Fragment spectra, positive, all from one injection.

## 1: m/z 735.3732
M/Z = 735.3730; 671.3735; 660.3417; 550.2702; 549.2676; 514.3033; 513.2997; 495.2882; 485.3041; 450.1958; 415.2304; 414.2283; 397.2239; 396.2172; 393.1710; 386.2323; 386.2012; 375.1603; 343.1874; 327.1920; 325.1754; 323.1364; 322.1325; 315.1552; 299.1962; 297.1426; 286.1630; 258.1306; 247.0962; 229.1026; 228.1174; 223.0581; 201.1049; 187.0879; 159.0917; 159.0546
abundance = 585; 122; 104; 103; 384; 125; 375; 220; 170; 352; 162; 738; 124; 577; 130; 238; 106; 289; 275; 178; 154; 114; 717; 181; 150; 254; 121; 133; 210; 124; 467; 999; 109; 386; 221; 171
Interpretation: Precursor loses C2H5NO2 to 660.3417. Low-mass fragments fit 159.0917 C10H11N2+. Eluted at 2.5 min.

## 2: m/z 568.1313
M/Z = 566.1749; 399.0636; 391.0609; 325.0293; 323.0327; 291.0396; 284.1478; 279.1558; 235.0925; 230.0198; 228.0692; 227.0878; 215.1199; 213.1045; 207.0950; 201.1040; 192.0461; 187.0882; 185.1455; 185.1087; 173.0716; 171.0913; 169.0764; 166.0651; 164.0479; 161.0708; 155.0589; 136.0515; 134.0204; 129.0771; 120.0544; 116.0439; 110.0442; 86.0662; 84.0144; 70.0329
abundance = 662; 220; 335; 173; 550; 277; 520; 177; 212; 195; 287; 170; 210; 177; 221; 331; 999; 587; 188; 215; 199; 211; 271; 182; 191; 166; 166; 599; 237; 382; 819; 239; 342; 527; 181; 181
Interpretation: Low-mass fragments fit 171.0913 C11H11N2+. Eluted at 2.6 min.

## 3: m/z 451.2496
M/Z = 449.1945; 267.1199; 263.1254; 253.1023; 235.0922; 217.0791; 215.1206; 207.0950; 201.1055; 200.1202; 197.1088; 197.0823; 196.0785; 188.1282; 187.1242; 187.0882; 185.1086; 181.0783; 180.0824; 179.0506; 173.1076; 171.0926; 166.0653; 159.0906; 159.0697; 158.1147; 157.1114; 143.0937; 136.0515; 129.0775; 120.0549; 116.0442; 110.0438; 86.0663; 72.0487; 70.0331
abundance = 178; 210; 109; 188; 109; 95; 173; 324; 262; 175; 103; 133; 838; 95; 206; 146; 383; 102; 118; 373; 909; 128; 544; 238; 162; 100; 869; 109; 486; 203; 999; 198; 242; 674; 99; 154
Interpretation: Low-mass fragments fit 173.1076 C11H13N2+, 120.0549 C6H6N3+. Eluted at 2.9 min.

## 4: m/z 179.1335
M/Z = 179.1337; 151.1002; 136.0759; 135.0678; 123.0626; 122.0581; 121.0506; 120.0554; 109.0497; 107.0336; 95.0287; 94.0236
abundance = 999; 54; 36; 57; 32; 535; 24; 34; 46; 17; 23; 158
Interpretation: No confident match or formula. Eluted at 2.9 min.

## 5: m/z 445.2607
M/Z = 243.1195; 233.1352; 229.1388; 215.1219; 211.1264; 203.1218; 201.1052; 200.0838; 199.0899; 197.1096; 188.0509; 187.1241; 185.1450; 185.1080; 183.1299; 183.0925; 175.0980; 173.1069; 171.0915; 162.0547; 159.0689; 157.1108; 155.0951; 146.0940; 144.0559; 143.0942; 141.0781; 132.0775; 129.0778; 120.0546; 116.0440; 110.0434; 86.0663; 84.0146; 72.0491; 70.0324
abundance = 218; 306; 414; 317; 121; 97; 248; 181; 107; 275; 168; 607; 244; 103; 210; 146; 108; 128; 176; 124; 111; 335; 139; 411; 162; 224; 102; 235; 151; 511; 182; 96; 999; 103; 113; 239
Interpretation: Low-mass fragments fit 173.1069 C11H13N2+, 171.0915 C11H11N2+. Eluted at 2.9 min.

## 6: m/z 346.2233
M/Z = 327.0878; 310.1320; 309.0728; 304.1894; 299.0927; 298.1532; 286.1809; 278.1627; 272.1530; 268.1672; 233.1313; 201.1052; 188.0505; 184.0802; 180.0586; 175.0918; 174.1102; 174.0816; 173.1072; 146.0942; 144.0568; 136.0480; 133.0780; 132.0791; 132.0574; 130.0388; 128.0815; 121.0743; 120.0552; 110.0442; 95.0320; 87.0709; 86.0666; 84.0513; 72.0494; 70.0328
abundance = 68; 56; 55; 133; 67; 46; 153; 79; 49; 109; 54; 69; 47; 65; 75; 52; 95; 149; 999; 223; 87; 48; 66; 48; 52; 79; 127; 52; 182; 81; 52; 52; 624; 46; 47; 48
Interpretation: Low-mass fragments fit 173.1072 C11H13N2+, 128.0815 C5H10N3O+, 120.0552 C6H6N3+. Eluted at 3.1 min.

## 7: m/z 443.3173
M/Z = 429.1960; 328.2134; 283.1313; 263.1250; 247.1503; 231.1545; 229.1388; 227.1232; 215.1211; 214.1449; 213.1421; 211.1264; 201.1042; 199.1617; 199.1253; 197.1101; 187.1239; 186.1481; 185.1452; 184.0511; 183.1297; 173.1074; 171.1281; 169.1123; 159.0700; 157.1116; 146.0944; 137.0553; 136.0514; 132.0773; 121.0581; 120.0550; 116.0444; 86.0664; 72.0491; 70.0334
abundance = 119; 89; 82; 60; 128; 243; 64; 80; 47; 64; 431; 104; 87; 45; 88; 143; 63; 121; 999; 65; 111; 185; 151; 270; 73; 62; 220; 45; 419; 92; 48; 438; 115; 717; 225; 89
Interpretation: Low-mass fragments fit 173.1074 C11H13N2+, 120.0550 C6H6N3+. Eluted at 3.1 min.

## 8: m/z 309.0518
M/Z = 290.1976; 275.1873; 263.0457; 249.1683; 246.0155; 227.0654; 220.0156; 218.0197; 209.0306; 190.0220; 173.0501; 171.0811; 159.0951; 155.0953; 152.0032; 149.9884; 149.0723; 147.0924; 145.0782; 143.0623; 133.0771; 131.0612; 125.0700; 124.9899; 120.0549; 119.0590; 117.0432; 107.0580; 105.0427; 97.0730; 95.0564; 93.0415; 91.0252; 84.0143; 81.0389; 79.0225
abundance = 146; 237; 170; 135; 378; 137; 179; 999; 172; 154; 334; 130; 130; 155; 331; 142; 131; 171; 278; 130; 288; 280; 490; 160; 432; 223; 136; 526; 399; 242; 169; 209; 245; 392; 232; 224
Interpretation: Precursor loses CH2O2 to 263.0457. Eluted at 3.1 min.

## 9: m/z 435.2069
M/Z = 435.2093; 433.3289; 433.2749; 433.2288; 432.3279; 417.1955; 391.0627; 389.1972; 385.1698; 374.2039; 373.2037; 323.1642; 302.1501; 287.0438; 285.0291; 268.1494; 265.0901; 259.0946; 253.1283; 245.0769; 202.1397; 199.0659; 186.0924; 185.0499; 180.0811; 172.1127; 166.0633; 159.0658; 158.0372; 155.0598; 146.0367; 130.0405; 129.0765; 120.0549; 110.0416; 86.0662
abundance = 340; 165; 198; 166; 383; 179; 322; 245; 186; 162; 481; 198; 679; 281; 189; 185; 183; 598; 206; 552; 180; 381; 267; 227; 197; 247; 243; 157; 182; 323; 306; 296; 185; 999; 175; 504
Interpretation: Precursor loses H2O to 417.1955. Low-mass fragments fit 172.1127 C12H14N+, 120.0549 C6H6N3+. Eluted at 3.2 min.

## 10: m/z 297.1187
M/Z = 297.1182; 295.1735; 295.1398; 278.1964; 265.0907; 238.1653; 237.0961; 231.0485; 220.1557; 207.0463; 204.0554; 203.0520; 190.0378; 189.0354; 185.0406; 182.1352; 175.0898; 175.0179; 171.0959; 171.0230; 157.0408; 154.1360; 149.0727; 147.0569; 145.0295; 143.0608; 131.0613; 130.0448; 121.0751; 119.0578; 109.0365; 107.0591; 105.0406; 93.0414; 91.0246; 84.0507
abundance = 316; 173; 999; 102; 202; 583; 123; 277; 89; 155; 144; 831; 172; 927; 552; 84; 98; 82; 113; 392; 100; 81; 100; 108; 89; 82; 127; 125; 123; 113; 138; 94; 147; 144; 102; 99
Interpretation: Precursor loses CH4O to 265.0907, C2H4O2 to 237.0961. Low-mass fragments fit 143.0608 C9H7N2+. Eluted at 3.3 min.

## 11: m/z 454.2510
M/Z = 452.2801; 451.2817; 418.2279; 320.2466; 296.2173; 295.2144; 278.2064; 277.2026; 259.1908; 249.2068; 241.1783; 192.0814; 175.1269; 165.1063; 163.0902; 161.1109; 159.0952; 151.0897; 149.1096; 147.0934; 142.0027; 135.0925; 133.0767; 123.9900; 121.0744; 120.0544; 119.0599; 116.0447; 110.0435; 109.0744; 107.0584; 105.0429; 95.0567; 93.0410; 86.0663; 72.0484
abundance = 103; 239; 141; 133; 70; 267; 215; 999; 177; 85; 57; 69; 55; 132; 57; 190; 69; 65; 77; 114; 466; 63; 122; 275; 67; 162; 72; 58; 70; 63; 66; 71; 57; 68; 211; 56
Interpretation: Precursor loses 2 H2O to 418.2279. Low-mass fragments fit 119.0599 C7H7N2+. Eluted at 3.3 min.

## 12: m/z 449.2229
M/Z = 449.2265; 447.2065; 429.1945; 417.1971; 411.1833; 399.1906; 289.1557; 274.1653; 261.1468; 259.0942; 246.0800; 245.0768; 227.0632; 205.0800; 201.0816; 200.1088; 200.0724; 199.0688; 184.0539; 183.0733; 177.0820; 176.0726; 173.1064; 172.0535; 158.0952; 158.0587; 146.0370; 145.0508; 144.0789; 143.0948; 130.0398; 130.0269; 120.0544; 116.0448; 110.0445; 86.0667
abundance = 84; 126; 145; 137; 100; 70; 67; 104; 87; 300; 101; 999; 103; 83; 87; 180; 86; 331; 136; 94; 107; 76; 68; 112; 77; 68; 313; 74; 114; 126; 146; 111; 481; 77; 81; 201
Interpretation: Precursor loses CH4O to 417.1971. Low-mass fragments fit 130.0398 C7H4N3+. Eluted at 3.3 min.

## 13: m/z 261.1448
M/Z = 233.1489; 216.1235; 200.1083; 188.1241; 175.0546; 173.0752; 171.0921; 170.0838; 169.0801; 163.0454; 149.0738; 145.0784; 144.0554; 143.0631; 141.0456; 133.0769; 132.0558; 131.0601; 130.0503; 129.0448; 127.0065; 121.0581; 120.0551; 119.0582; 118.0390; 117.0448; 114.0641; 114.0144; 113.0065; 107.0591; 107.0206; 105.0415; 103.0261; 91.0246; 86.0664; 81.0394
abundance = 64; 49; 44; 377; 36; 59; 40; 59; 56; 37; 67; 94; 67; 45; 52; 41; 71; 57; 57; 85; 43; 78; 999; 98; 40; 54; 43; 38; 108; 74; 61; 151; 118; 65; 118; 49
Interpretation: Low-mass fragments fit 144.0554 C8H6N3+, 130.0503 C5H8NO3+, 120.0551 C6H6N3+. Eluted at 3.3 min.

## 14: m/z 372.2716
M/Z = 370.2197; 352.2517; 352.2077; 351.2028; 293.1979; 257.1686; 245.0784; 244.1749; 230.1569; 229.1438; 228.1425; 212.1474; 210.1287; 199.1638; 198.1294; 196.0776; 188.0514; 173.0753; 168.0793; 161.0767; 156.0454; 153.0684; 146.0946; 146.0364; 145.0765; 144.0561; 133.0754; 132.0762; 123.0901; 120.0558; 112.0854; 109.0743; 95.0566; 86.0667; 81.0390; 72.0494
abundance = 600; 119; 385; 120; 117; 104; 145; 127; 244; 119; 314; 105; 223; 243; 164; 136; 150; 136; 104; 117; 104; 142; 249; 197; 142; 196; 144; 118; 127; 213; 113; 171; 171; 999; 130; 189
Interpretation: Low-mass fragments fit 145.0765 C9H9N2+, 133.0754 C8H9N2+. Eluted at 3.4 min.

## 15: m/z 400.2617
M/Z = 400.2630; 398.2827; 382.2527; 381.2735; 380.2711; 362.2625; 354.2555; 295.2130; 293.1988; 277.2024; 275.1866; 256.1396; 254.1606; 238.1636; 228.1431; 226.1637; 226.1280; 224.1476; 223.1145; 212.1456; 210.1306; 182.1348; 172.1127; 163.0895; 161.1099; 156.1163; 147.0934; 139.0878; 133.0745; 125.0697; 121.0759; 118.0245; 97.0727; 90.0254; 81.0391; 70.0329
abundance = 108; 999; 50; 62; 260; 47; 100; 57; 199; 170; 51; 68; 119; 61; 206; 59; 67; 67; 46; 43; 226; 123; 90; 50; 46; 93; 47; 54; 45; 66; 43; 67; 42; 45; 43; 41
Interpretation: Precursor loses CH2O2 to 354.2555. Low-mass fragments fit 172.1127 C12H14N+. Eluted at 3.5 min.

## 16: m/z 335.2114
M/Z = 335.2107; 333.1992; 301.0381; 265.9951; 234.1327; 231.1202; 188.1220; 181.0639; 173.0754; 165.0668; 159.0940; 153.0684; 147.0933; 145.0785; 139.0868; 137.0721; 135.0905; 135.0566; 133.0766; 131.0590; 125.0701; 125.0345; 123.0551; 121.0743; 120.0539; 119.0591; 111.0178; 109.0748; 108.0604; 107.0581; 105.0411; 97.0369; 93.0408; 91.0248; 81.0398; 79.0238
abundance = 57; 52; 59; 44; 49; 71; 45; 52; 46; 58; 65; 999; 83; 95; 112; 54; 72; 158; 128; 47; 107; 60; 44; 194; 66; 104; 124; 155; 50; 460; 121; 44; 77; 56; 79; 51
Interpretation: Low-mass fragments fit 139.0868 C7H11N2O+, 125.0345 C5H5N2O2+. Eluted at 3.7 min.

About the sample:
Source: Ramaria gelatonosa var. oregonensis
Mass spectrometer: impact HD
Material: mushroom fruiting body tissue
Setting: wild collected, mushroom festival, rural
Extract: methanol
Title: Mount Pisgah Mushrooms 2019 Samples
Tags: Mushrooms, Mount Pisgah
